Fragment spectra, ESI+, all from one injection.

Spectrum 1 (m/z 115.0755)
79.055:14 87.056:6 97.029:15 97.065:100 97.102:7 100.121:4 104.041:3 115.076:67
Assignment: Small ions: 97.065 C6H9O+, 87.056 C3H7N2O+. Eluted at 0.0 min.

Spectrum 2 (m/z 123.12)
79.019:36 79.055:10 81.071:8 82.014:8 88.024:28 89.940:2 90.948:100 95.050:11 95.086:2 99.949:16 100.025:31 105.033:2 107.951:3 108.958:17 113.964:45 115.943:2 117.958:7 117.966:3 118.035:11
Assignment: No confident match or formula. Eluted at 0.1 min.

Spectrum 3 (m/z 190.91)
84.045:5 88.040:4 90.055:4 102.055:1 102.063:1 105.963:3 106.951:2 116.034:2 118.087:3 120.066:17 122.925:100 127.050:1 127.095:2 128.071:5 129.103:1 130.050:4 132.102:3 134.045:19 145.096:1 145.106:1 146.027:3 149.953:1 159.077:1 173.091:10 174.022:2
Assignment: Not annotated. Eluted at 0.5 min.

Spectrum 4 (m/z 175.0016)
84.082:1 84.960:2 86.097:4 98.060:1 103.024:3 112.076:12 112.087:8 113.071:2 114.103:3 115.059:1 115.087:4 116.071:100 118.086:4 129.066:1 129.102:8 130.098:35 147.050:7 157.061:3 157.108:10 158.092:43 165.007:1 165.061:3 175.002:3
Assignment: Unknown. Eluted at 0.6 min.

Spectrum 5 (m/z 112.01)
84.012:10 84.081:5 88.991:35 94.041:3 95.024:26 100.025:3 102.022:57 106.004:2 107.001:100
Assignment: No annotation. Eluted at 0.7 min.

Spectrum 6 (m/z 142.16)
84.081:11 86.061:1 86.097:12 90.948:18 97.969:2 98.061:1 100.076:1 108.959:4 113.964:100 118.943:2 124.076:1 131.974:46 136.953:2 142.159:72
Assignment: Reads as inorganic or metal-containing ion. (p = 0.80). Eluted at 0.8 min.

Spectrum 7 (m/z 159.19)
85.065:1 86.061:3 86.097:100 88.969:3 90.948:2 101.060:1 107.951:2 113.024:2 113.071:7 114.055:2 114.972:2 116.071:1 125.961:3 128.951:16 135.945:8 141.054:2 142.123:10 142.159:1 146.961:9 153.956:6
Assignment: Not annotated. Eluted at 0.8 min.

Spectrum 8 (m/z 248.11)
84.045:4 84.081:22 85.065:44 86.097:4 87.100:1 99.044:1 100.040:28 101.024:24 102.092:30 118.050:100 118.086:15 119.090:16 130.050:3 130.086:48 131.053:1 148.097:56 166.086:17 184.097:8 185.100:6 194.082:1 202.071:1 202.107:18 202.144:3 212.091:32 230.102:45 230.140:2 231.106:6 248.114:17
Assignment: Small ions: 148.097 C6H14NO3+, 118.086 C5H12NO2+, 102.092 C5H12NO+, 85.065 C5H9O+, 84.081 C5H10N+. Often a marker: 84.081 (lysine or pipecolate immonium); isomers are possible. Eluted at 0.8 min.

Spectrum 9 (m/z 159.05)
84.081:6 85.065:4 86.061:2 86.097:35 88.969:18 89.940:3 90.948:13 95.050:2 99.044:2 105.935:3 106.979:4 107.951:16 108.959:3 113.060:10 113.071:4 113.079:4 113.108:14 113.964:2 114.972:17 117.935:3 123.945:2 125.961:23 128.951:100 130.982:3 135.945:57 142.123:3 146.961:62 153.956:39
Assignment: No annotation. Eluted at 1.0 min.

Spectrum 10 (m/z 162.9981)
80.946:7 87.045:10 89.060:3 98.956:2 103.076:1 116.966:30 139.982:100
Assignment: Reads as inorganic or metal-containing ion. (p = 0.80). Eluted at 1.2 min.

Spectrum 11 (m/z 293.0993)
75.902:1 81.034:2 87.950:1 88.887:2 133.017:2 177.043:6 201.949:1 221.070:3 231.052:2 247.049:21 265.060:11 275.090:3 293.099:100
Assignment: Small ions: 81.034 C5H5O+. Eluted at 1.2 min.

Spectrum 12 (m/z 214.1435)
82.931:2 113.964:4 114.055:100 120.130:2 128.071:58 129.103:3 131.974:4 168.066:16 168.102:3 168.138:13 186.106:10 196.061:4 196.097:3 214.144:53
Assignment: Small ions: 128.071 C6H10NO2+, 114.055 C5H8NO2+. Eluted at 1.2 min.

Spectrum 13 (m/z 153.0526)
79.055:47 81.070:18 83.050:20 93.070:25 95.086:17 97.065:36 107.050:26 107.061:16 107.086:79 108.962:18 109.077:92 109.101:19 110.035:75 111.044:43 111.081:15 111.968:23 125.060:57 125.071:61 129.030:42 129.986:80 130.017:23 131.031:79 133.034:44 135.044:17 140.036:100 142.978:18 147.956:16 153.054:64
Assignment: Small ions: 111.044 C6H7O2+, 107.061 C6H7N2+, 97.065 C6H9O+, 83.050 C5H7O+, 81.070 C6H9+. Eluted at 1.3 min.

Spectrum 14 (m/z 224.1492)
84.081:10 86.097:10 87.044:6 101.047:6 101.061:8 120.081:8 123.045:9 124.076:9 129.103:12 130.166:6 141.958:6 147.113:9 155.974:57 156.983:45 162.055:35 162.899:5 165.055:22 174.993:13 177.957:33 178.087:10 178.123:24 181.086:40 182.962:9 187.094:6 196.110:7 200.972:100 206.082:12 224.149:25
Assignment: Small ions: 129.103 C6H13N2O+, 86.097 C5H12N+, 84.081 C5H10N+. Eluted at 1.4 min.

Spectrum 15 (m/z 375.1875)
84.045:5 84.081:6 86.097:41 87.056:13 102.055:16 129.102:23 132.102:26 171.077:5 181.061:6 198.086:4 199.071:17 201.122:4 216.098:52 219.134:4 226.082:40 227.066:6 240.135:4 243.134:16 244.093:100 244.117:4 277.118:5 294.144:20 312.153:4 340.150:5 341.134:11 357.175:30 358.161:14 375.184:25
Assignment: Small ions: 132.102 C6H14NO2+, 129.102 C6H13N2O+, 102.055 C4H8NO2+, 87.056 C3H7N2O+, 86.097 C5H12N+, 84.081 C5H10N+. Often a marker: 86.097 (leucine or isoleucine immonium); isomers are possible. Eluted at 1.5 min.

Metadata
Sample origin: Homo sapiens
Instrument: Q Exactive
Study design: Fecal samples from participants of a citizen-science gut microbiome project (American Gut and UK gut) were analysed by mass spectrometry.
Material: feces
Method: Q Exactive
Project: AMG SeedGrant
